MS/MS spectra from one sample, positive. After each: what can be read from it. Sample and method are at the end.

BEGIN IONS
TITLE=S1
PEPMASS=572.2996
572.2988 999 C28H47NO9P+ precursor
387.2936 838
184.0742 628 C5H15NO4P+
106.0516 542
570.3545 328
388.2966 295
313.2570 226
88.0395 215 C3H6NO2+
104.1079 197 C5H14NO+
173.0244 191
569.3357 157
554.2894 148 C28H45NO8P+
271.2416 115
295.2400 111 C15H36O3P+
171.1184 105 C13H15+
185.0771 99
570.2959 96
553.3409 93
END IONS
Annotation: Tentatively the lipid LPS 22:5 (C28H46NO9P, [M+H]+). Retention time: 500 s.

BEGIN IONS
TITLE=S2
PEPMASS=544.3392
544.3379 999 C26H52NNaO7P+ precursor
485.2655 510 C23H43NaO7P+
104.1076 314 C5H14NO+
541.3305 295
541.8311 197
184.0735 161
486.2684 143
542.3395 71
339.2894 66
146.9827 51 C2H5NaO4P+
86.0969 46 C5H12N+
522.3627 41
105.1109 40
475.2164 37
505.3477 34
125.0018 29
504.3410 29
339.2213 29
END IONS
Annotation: Ion C26H52NNaO7P+, likely [M+Na]+ of C26H52NO7P; structure open. Likely class: Glycerophospholipids. Retention time: 506 s.

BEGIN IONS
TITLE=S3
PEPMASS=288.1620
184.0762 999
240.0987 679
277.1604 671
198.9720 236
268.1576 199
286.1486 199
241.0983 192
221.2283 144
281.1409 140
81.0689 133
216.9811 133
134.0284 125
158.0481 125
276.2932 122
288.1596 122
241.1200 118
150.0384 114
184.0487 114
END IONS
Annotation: Losses from the precursor: HF to 268.1576. Retention time: 485 s.

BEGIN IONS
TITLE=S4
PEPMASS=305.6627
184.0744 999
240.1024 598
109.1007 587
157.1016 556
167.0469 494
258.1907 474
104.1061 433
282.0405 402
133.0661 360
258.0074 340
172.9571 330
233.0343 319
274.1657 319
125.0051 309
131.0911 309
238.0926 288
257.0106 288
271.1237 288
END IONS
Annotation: No confident match or formula. Retention time: 517 s.

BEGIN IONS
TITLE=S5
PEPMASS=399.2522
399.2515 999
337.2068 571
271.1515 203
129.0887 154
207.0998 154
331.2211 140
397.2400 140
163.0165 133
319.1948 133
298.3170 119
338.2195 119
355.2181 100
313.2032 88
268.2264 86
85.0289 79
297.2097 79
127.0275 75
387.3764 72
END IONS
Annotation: Fragments with one fitting formula: 85.0289 C4H5O2+. Retention time: 547 s.

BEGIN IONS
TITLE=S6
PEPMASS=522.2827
337.2733 999 C21H37O3+
338.2817 178 C17H41NO3P+
184.0758 58 C12H10NO+
337.2212 42
95.0852 38
104.1087 38
498.5016 38
423.9437 35
461.2631 34
147.1207 33
413.6818 32
81.0717 31
350.2714 30
520.3370 30
347.1702 28
385.2852 28
444.7086 28
479.2395 28
END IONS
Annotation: Tentatively the lipid LPS 18:2 (C24H44NO9P, [M+H]+). Retention time: 466 s.

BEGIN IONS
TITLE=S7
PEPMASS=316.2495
316.2494 999 C17H34NO4+ precursor
85.0293 157 C4H5O2+
257.1776 83
155.1456 28
149.0622 16
258.1833 15
86.0320 13
150.0667 7
247.9642 7
130.1012 7
248.0039 7
94.0439 6
269.1544 6
144.0892 6
270.2206 6
314.1371 6
256.9868 6
281.0780 6
END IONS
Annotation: Composition C17H34NO4+; not identified further. Likely class: Fatty Acyls. This scan alone may not settle the call. Retention time: 368 s.

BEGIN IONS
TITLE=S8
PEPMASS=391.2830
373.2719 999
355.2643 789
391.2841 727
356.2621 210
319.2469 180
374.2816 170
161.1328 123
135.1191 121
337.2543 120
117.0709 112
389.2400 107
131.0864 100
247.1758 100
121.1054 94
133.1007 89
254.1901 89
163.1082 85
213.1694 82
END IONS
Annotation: Tentative composition C24H39O4+. Retention time: 371 s.

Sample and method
Species: Mus musculus
Mass spectrometer: maXis
Material: placenta
Treatment: poly I:C, Streptococcus
Title: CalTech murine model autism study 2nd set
